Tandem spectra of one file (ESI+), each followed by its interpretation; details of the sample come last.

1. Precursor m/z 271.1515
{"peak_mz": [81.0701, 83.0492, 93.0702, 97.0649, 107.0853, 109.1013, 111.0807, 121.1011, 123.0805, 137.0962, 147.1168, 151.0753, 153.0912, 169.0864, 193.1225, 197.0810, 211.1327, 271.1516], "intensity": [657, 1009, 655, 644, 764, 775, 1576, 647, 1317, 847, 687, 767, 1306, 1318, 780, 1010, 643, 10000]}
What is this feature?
Ranked ion formulas (unconfirmed): C12H24NaO5+, score 0.31. By mass alone: 147.1168 C11H15+, 121.1011 C9H13+, 109.1013 C8H13+, 107.0853 C8H11+, 93.0702 C7H9+, 81.0701 C6H9+. Observed at 398 s.

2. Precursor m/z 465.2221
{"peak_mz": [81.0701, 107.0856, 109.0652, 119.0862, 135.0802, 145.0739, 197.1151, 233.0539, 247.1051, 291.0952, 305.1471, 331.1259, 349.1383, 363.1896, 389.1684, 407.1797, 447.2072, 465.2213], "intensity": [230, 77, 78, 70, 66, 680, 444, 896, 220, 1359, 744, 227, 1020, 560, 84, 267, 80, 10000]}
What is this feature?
By mass alone: 119.0862 C9H11+, 109.0652 C7H9O+, 107.0856 C8H11+, 81.0701 C6H9+. Observed at 400 s.

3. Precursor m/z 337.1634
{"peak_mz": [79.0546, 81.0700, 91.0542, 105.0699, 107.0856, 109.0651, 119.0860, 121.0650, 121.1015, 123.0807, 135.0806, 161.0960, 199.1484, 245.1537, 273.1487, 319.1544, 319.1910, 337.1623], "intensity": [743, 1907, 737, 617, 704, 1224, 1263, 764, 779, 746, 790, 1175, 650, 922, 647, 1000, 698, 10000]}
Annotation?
Ranked ion formulas (unconfirmed): C18H25O6+, score 0.85. The first would be C18H24O6 as [M+H]+. Under C18H25O6+: main product ions: 319.1544 C18H23O5+, 273.1487 C17H21O3+, 245.1537 C16H21O2+, 199.1484 C15H19+, 161.0960 C11H13O+, 135.0806 C9H11O+, 123.0807 C8H11O+, 121.1015 C9H13+, 121.0650 C8H9O+, 119.0860 C9H11+, 109.0651 C7H9O+, 107.0856 C8H11+, 105.0699 C8H9+, 91.0542 C7H7+, 81.0700 C6H9+, 79.0546 C6H7+. Losses from the precursor: CH2O2 + H2O to 273.1487. Observed at 402 s.

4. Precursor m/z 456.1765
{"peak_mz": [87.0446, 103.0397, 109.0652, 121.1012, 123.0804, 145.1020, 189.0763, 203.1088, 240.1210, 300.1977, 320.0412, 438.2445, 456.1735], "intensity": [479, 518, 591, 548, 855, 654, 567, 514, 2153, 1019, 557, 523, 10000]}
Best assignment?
By mass alone: 145.1020 C11H13+, 123.0804 C8H11O+, 121.1012 C9H13+, 109.0652 C7H9O+, 103.0397 C4H7O3+, 87.0446 C4H7O2+. Observed at 403 s.

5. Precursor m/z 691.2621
{"peak_mz": [180.0658, 206.0452, 226.1105, 227.1183, 241.0975, 255.1131, 270.0999, 271.1078, 283.1077, 301.1182, 315.1338, 325.0818, 326.0899, 385.1038, 403.1144, 436.1873, 659.2360, 673.2519], "intensity": [646, 486, 956, 1059, 2058, 676, 571, 615, 6797, 2905, 10000, 964, 562, 1832, 583, 836, 1197, 1141], "assignment": ["C9H10NO3+", "C10H8NO4+", "", "C14H15N2O+", "C14H13N2O2+", "C15H15N2O2+", "", "C15H15N2O3+", "C16H15N2O3+", "C16H17N2O4+", "C17H19N2O4+", "C17H13N2O5+", "", "C19H17N2O7+", "C19H19N2O8+", "C24H26N3O5+", "C34H35N4O10+ loss of CH4O", "C35H37N4O10+ loss of H2O"]}
Which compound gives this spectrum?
Ion formula probably C35H39N4O11+. (p = 0.67). Observed at 405 s.

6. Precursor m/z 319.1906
{"peak_mz": [81.0701, 91.0545, 129.0700, 131.0855, 143.0860, 145.1017, 157.1015, 169.1229, 185.0965, 185.1330, 199.1485, 209.1329, 227.1436, 231.1362, 257.1523, 273.1472, 301.1422, 319.1908], "intensity": [1935, 2244, 2364, 2874, 5208, 2013, 3831, 1983, 2189, 6181, 2689, 3314, 6827, 8173, 2883, 4885, 4269, 10000], "assignment": ["C6H9+", "C7H7+", "C10H9+", "C10H11+", "C11H11+", "C11H13+", "C12H13+", "C10H17O2+", "C13H13O+", "C14H17+", "C15H19+", "C16H17+", "C16H19O+ loss of C3H8O3", "", "", "", "", "C19H27O4+ (precursor)"]}
Identity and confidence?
The ion is C19H27O4+. (p = 1.00). Observed at 412 s.

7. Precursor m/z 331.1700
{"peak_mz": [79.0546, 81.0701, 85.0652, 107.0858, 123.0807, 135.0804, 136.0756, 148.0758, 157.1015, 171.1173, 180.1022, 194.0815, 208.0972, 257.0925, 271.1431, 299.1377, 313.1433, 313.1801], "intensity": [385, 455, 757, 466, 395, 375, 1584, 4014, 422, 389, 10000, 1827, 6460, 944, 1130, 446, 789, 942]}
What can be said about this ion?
By mass alone: 136.0756 C8H10NO+, 85.0652 C5H9O+. Observed at 416 s.

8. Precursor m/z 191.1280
{"peak_mz": [91.0543, 103.0391, 105.0700, 107.0857, 116.9659, 117.0549, 119.0857, 121.1015, 131.0858, 133.1010, 139.9824, 145.1015, 149.0964, 163.1121, 167.9766, 168.0254, 173.0968, 173.1325], "intensity": [662, 2356, 614, 718, 575, 10000, 535, 567, 2050, 1048, 962, 1804, 837, 613, 1426, 693, 1388, 572], "assignment": ["C7H7+", "C4H7O3+ loss of C5H12O", "C8H9+ loss of CH10O4", "C8H11+ loss of CH8O4", "", "C5H9O3+ loss of C4H10O", "C9H11+ loss of H8O4", "", "", "", "", "", "", "", "", "", "", ""]}
Annotation?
C9H19O4+; most likely C9H18O4 as [M+H]+. No structure assigned. (p = 0.89). Observed at 417 s.

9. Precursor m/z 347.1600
{"peak_mz": [95.0859, 103.0391, 107.0858, 121.0648, 133.1013, 135.0808, 145.1014, 151.0753, 157.1019, 255.1140, 271.1080, 283.1696, 287.1301, 297.1236, 311.1643, 315.1345, 329.1436, 329.1803], "intensity": [1238, 1080, 1085, 983, 983, 2520, 1003, 1071, 995, 5881, 5701, 1222, 1137, 10000, 1180, 1179, 4894, 1744], "assignment": ["C7H11+", "C4H7O3+", "C8H11+", "C8H9O+", "C10H13+", "C9H11O+", "C11H13+", "C9H11O2+", "C12H13+", "C15H15N2O2+ loss of C3H8O3", "C15H15N2O3+ loss of C3H8O2", "", "", "C17H17N2O3+ loss of CH6O2", "", "C17H19N2O4+ loss of CH4O", "", ""]}
What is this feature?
C18H23N2O5+; most likely C18H22N2O5 as [M+H]+. No structure assigned. A better scan would help confirm this. (p = 0.83). Observed at 418 s.

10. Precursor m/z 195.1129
{"peak_mz": [93.0700, 94.0654, 99.0441, 107.0857, 121.0762, 121.1013, 135.0918, 135.1161, 136.0764, 136.0996, 137.0963, 149.0708, 149.0962, 153.0912, 163.0869, 177.1275, 178.1103, 195.1131], "intensity": [212, 237, 311, 252, 257, 302, 4155, 258, 379, 2125, 264, 249, 219, 187, 1010, 243, 4575, 10000], "assignment": ["C7H9+", "C6H8N+", "C5H7O2+ loss of C5H8N2", "C8H11+ loss of C2H4N2O2", "C7H9N2+ loss of C3H6O2", "C9H13+ loss of CH2N2O2", "C8H11N2+ loss of C2H4O2", "", "C8H10NO+ loss of C2H5NO", "C8H12N2+•", "C9H13O+ loss of CH2N2O", "C8H9N2O+ loss of C2H6O", "", "C9H13O2+ loss of CH2N2", "C9H11N2O+ loss of CH4O", "", "C10H14N2O+•", "C10H15N2O2+ (precursor)"]}
What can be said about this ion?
C10H15N2O2+; most likely C10H14N2O2 as [M+H]+. No structure assigned. (p = 0.81). Observed at 421 s.

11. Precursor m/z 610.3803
{"peak_mz": [87.0443, 89.0599, 91.0544, 115.0542, 115.8575, 131.0703, 133.0857, 177.1127, 197.1325, 574.3745], "intensity": [10000, 5049, 6245, 556, 571, 1279, 4285, 1107, 538, 957], "assignment": ["C4H7O2+", "C4H9O2+ (*CCOCCO)", "C7H7+ benzyl/tropylium", "C9H7+", "", "C6H11O3+", "C6H13O3+ (*CCOCCOCCO)", "C8H17O4+ (*CCOCCOCCOCCO)", "C15H17+", ""]}
What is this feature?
Likely OCCOCCOCCOCCOCCOCCOCCOCCOCCOCCOCCOCc1ccccc1 (C29H52O12, [M+NH4]+). Likely class: Benzene and substituted derivatives. (p = 0.73). Observed at 425 s.
Candidates for C29H52O12 [M+NH4]+, with the chance of each: OCCOCCOCCOCCOCCOCCOCCOCCOCCOCCOCCOCc1ccccc1, p=73% | none of these, p=27%

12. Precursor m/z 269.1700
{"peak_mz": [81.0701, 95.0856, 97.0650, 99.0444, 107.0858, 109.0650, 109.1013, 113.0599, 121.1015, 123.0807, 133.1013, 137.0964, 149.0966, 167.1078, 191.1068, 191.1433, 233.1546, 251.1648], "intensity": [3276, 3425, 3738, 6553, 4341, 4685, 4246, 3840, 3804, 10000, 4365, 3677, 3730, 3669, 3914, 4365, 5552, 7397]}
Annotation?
By mass alone: 149.0966 C10H13O+, 137.0964 C9H13O+, 133.1013 C10H13+, 123.0807 C8H11O+, 121.1015 C9H13+, 109.1013 C8H13+, 109.0650 C7H9O+, 107.0858 C8H11+, 97.0650 C6H9O+, 95.0856 C7H11+, 81.0701 C6H9+. Observed at 426 s.

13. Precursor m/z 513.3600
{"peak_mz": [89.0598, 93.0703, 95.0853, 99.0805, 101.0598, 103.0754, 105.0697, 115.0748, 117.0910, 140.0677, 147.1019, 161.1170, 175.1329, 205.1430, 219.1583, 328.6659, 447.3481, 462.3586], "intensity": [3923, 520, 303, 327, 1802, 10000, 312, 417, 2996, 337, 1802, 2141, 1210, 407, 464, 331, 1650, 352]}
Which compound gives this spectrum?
Ranked ion formulas (unconfirmed): C32H49O5+, score 0.23. By mass alone: 147.1019 C7H15O3+, 117.0910 C6H13O2+, 103.0754 C5H11O2+, 101.0598 C5H9O2+, 93.0703 C7H9+, 89.0598 C4H9O2+. Observed at 431 s.

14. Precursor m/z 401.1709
{"peak_mz": [94.0653, 122.0602, 158.0603, 200.0719, 202.0867, 204.0658, 218.0816, 230.0816, 246.0762, 247.0842, 248.0919, 250.1078, 260.0911, 262.1075, 264.0864, 278.1022, 351.1342, 369.1449], "intensity": [624, 6289, 281, 270, 315, 309, 4619, 428, 7056, 1356, 7427, 1514, 356, 365, 573, 10000, 1018, 2161], "assignment": ["C6H8N+", "C7H8NO+", "", "", "", "", "C12H12NO3+", "C13H12NO3+", "C13H12NO4+", "C13H13NO4+•", "C13H14NO4+", "C13H16NO4+", "", "", "C13H14NO5+", "C14H16NO5+", "C20H19N2O4+ loss of CH6O2", "C20H21N2O5+ loss of CH4O"]}
Which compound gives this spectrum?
C21H25N2O6+; most likely C21H24N2O6 as [M+H]+. No structure assigned. (p = 0.86). Observed at 433 s.

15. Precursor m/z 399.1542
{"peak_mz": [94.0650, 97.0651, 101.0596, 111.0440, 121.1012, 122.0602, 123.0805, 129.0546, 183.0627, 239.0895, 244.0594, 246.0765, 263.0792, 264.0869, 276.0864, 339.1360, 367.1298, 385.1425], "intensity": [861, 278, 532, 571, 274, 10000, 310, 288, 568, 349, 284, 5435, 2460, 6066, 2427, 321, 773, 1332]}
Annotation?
By mass alone: 122.0602 C7H8NO+, 111.0440 C6H7O2+, 101.0596 C5H9O2+, 94.0650 C6H8N+. Observed at 438 s.

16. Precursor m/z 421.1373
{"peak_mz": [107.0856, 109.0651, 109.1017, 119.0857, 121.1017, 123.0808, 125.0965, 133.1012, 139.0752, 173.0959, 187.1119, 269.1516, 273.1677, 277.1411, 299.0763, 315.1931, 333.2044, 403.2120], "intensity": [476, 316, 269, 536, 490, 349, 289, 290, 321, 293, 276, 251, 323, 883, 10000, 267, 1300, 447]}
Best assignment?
Ranked ion formulas (unconfirmed): C16H26N2O9P+, score 0.34. By mass alone: 119.0857 C9H11+. Observed at 438 s.

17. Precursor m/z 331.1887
{"peak_mz": [95.0493, 107.0855, 109.0651, 121.1013, 123.0806, 135.0799, 137.0962, 149.0968, 151.0751, 157.1011, 159.0813, 159.1170, 161.0958, 189.1273, 285.1487, 313.1435, 313.1793, 331.1886], "intensity": [172, 165, 192, 213, 183, 181, 217, 161, 198, 167, 173, 232, 159, 158, 204, 355, 604, 10000], "assignment": ["C6H7O+", "C8H11+", "C7H9O+", "C9H13+", "C8H11O+", "C9H11O+", "C9H13O+", "C10H13O+", "C9H11O2+", "C12H13+", "C11H11O+", "C12H15+", "C11H13O+", "C13H17O+", "", "", "", "C18H28NaO4+ (precursor)"]}
What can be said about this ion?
Ion formula probably C18H28NaO4+. (p = 0.63). Observed at 439 s.

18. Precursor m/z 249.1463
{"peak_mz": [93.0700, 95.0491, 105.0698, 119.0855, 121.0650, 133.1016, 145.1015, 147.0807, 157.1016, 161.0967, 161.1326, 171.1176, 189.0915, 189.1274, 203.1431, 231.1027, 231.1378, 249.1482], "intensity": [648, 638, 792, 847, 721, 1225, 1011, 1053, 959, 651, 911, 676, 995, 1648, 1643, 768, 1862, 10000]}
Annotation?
By mass alone: 95.0491 C6H7O+, 93.0700 C7H9+. Observed at 439 s.

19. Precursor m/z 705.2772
{"peak_mz": [180.0658, 206.0450, 220.0608, 226.1105, 227.1183, 241.0974, 255.1130, 270.0997, 271.1077, 283.1077, 301.1181, 315.1337, 339.0981, 373.1397, 399.1194, 436.1873, 673.2516, 687.2670], "intensity": [601, 640, 657, 998, 919, 2065, 635, 467, 524, 6929, 2479, 10000, 1940, 587, 1998, 1219, 1061, 1227], "assignment": ["C9H10NO3+", "C10H8NO4+", "C11H10NO4+", "", "C14H15N2O+", "C14H13N2O2+", "C15H15N2O2+", "", "C15H15N2O3+", "C16H15N2O3+", "C16H17N2O4+", "C17H19N2O4+", "C18H15N2O5+", "C19H21N2O6+", "C20H19N2O7+", "C24H26N3O5+", "C35H37N4O10+ loss of CH4O", "C36H39N4O10+ loss of H2O"]}
What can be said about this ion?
C36H41N4O11+; most likely C36H40N4O11 as [M+H]+. No structure assigned. (p = 0.85). Observed at 441 s.

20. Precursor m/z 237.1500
{"peak_mz": [95.0858, 107.0857, 109.1012, 119.0859, 121.1014, 131.0859, 133.1013, 135.0804, 135.1172, 137.0959, 149.0964, 159.1172, 173.1328, 177.1276, 179.1071, 191.1433, 219.1382, 237.1485], "intensity": [2113, 2764, 2332, 2189, 2764, 1812, 3264, 2196, 1765, 2104, 2000, 3281, 3557, 4944, 2556, 5396, 5869, 10000], "assignment": ["C7H11+", "C8H11+", "C8H13+", "C9H11+", "C9H13+", "C10H11+", "C10H13+", "C9H11O+", "C10H15+", "C9H13O+", "C10H13O+ loss of C4H8O2", "C12H15+ loss of C2H6O3", "C13H17+ loss of CH2O2 + H2O", "C12H17O+ loss of C2H4O2", "C11H15O2+ loss of C3H6O", "C13H19O+ loss of CH2O2", "C14H19O2+ loss of H2O", "C14H21O3+ (precursor)"]}
What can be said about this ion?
C14H21O3+; most likely C14H20O3 as [M+H]+. No structure assigned. (p = 0.89). Observed at 448 s.

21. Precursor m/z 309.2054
{"peak_mz": [81.0702, 83.0494, 95.0857, 107.0857, 113.0962, 123.0806, 141.0912, 151.0756, 177.0913, 189.1276, 191.1434, 207.1383, 215.1436, 233.1541, 235.1331, 273.1850, 291.1951, 309.2054], "intensity": [1755, 4663, 5273, 1021, 1355, 1405, 2561, 3364, 2246, 1984, 1141, 3157, 940, 2798, 1654, 900, 3367, 10000], "assignment": ["C6H9+", "C5H7O+", "C7H11+", "C8H11+", "C7H13O+", "C8H11O+", "C8H13O2+", "C9H11O2+", "C11H13O2+", "C13H17O+", "C13H19O+", "C13H19O2+", "C15H19O+ loss of C3H10O3", "C15H21O2+ loss of C3H8O2", "C14H19O3+ loss of C4H10O", "C18H25O2+ loss of 2 H2O", "C18H27O3+ loss of H2O", "C18H29O4+ (precursor)"]}
What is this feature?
The ion is C18H29O4+. A better scan would help confirm this. (p = 0.93). Observed at 449 s.

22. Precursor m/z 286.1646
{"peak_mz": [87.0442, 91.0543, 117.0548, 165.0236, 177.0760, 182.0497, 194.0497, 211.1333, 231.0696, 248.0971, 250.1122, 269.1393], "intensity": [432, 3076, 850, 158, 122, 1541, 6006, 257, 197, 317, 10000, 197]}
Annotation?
The ion is C14H24NO5+. A better scan would help confirm this. Much of the strong signal is not assigned to this ion. Observed at 456 s.

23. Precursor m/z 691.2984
{"peak_mz": [180.0657, 206.0461, 220.0607, 226.1101, 241.0976, 241.1335, 243.1495, 269.1285, 271.1080, 287.1389, 299.1031, 326.0904, 339.0980, 373.1390, 399.1194, 417.1306, 422.2079, 659.2728], "intensity": [375, 367, 292, 426, 902, 586, 1100, 10000, 228, 565, 302, 366, 1676, 393, 1853, 260, 833, 554], "assignment": ["", "", "", "", "C14H13N2O2+", "C15H17N2O+", "C15H19N2O+", "C16H17N2O2+", "", "C16H19N2O3+", "", "", "C18H15N2O5+", "", "C20H19N2O7+", "", "C24H28N3O4+", "C35H39N4O9+ loss of CH4O"]}
Best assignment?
Ion formula probably C36H43N4O10+. (p = 0.65). Observed at 468 s.

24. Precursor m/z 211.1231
{"peak_mz": [81.0702, 86.0966, 93.0699, 105.0700, 107.0856, 109.1013, 119.0857, 123.0807, 123.1168, 129.0700, 133.1012, 147.1173, 151.0759, 151.1120, 167.0858, 175.1119, 184.1123, 193.1226], "intensity": [214, 229, 212, 240, 271, 225, 283, 250, 320, 10000, 417, 345, 291, 1356, 415, 273, 1903, 634], "assignment": ["", "", "", "", "", "", "", "", "", "C10H9+ loss of C4H6N2", "C10H13+ loss of C4H2N2", "", "", "", "C13H11+ loss of CH4N2", "", "C13H14N+ loss of HCN", ""]}
Identity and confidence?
C14H15N2+; most likely C14H14N2 as [M+H]+. No structure assigned. (p = 0.77). Observed at 472 s.
Candidates for C14H14N2 [M+H]+, with the chance of each: CC(C#N)C1CCC(C#N)c2ccccc21, p=26% | C#CCNC1(C#N)CCCc2ccccc21, p=4% | none of these, p=70%

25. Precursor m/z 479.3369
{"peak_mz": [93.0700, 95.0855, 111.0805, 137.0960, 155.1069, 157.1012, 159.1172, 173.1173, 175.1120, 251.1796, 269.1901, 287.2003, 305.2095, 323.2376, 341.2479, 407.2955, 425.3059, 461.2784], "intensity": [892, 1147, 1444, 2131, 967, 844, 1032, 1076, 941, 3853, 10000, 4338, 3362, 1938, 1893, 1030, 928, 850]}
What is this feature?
C28H47O6+; most likely C28H46O6 as [M+H]+. No structure assigned. Observed at 473 s.

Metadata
Species: Pseudo-nitzschia delicatissima
MS platform: Q-Exactive
Preparation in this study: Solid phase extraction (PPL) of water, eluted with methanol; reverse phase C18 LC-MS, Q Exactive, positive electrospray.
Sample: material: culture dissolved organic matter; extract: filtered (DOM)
Study: Pseudonitzschia Metabolomes
Repository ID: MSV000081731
